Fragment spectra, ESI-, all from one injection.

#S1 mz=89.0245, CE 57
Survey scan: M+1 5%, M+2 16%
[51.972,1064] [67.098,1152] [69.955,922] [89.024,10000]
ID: Ion formula probably C3H5O3-. It comes off at 7.8 min.

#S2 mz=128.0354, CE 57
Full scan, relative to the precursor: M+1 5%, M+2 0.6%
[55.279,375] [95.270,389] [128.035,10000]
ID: Composition C5H6NO3-; not identified further. A better scan would help confirm this. It comes off at 7.9 min.

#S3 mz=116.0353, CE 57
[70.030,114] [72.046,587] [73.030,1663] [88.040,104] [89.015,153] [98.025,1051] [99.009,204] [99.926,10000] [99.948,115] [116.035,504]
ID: Composition C4H6NO3-; not identified further. Some main peaks are unassigned, so the spectrum may be mixed. The spectrum may be mixed. It comes off at 7.9 min.

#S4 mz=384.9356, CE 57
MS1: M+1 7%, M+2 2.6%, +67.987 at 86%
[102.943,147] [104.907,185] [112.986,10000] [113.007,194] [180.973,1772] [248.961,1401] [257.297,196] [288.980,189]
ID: Reads as salt cluster ion (C6O6F9Na2-). (p = 0.96). It comes off at 7.7 min.

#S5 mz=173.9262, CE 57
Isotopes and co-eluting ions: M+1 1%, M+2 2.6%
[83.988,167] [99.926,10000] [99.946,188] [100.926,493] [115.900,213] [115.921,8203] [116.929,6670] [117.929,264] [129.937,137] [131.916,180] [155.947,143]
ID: Reads as metal adduct ion. (p = 0.86). It comes off at 7.7 min.

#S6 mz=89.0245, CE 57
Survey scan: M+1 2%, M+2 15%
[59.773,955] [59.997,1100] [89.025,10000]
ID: Ion formula probably C3H5O3-. A better scan would help confirm this. It comes off at 7.8 min.

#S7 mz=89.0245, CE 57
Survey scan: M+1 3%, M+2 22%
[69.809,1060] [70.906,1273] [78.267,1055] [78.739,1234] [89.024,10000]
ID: Ion formula probably C3H5O3-. A better scan would help confirm this. It comes off at 8.0 min.

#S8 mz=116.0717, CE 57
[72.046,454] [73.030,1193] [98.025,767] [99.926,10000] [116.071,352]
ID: Composition C5H10NO2-; not identified further. Some main peaks are unassigned, so the spectrum may be mixed. The spectrum may be mixed. It comes off at 7.9 min.

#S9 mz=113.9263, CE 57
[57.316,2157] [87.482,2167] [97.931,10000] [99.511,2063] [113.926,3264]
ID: Reads as inorganic or metal-containing ion. A better scan would help confirm this. (p = 0.78). It comes off at 8.0 min.

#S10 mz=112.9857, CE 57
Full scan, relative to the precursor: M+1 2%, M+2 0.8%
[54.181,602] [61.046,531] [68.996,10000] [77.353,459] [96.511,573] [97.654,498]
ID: Likely Trifluoroacetic acid, O=C(O)C(F)(F)F (C2HF3O2, [M-H]-). A better scan would help confirm this. (p = 0.76). It comes off at 7.8 min.
Ranked candidates for C2HF3O2 [M-H]-: Trifluoroacetic acid, O=C(O)C(F)(F)F: 0.76; other: 0.24
Fragment ions: m/z 68.996 CF3- (CO2 lost)

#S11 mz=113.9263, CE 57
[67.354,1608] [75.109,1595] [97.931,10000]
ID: Reads as inorganic or metal-containing ion. A better scan would help confirm this. (p = 0.78). It comes off at 7.8 min.

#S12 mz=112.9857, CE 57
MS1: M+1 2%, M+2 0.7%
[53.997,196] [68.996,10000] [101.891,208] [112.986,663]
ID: Likely Trifluoroacetic acid, O=C(O)C(F)(F)F (C2HF3O2, [M-H]-). Class: Carboxylic acids and derivatives. (p = 0.75). It comes off at 8.0 min.
Ranked candidates for C2HF3O2 [M-H]-: Trifluoroacetic acid, O=C(O)C(F)(F)F: 0.75; other: 0.25
Fragment ions: m/z 68.996 CF3- (CO2 lost); m/z 112.986 C2F3O2- precursor

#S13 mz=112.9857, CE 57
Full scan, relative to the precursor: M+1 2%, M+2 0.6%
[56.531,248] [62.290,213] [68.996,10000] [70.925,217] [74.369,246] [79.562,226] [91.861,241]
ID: Likely Trifluoroacetic acid, O=C(O)C(F)(F)F (C2HF3O2, [M-H]-). (p = 0.77). It comes off at 7.8 min.
Ranked candidates for C2HF3O2 [M-H]-: Trifluoroacetic acid, O=C(O)C(F)(F)F: 0.77; other: 0.23
Fragment ions: m/z 68.996 CF3- (CO2 lost)

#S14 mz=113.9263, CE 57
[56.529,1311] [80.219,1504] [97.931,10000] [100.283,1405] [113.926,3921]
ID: Reads as inorganic or metal-containing ion. A better scan would help confirm this. (p = 0.78). It comes off at 7.9 min.

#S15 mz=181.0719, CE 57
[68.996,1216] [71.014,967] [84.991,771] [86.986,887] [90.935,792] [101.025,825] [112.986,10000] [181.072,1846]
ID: Composition C6H13O6-; not identified further. A better scan would help confirm this. Some main peaks are unassigned, so the spectrum may be mixed. The spectrum may be mixed. It comes off at 7.7 min.

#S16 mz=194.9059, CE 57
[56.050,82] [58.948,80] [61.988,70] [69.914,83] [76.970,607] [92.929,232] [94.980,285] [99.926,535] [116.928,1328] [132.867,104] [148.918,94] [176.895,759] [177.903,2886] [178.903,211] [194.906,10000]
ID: Reads as inorganic or metal-containing ion. (p = 0.80). It comes off at 8.1 min.

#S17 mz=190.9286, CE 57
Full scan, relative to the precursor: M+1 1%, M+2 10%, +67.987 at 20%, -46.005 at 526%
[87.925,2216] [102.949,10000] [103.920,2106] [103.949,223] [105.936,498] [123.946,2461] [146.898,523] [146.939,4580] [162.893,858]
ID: Reads as inorganic or metal-containing ion. (p = 0.80). It comes off at 7.8 min.

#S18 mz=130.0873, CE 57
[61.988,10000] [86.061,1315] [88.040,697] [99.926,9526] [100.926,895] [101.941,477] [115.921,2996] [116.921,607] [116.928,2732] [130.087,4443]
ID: Ion formula probably C6H12NO2-. Some main peaks are unassigned, so the spectrum may be mixed. The spectrum may be mixed. It comes off at 7.8 min.

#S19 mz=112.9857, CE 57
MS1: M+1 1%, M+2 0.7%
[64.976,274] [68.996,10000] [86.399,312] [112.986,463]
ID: Tentatively Trifluoroacetic acid, O=C(O)C(F)(F)F (C2HF3O2, [M-H]-). A better scan would help confirm this. (p = 0.53). It comes off at 7.9 min.
Ranked candidates for C2HF3O2 [M-H]-: Trifluoroacetic acid, O=C(O)C(F)(F)F: 0.53; 2,2-difluoro-2-hydroxyacetyl fluoride, O=C(F)C(O)(F)F: 0.10; difluoromethyl carbonofluoridate, O=C(F)OC(F)F: 0.03; other: 0.34
Fragment ions: m/z 68.996 CF3- (CO2 lost); m/z 112.986 C2F3O2- precursor

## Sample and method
Study organism: Eggerthella lenta
Instrument: Thermo Q Exactive HF hybrid Orbitrap
This injection: time: 44; time point: TP3; chromatography: HILIC; ACQUITY UPLC BEH Amide (150 x 2.1mm,1.7um)
Project: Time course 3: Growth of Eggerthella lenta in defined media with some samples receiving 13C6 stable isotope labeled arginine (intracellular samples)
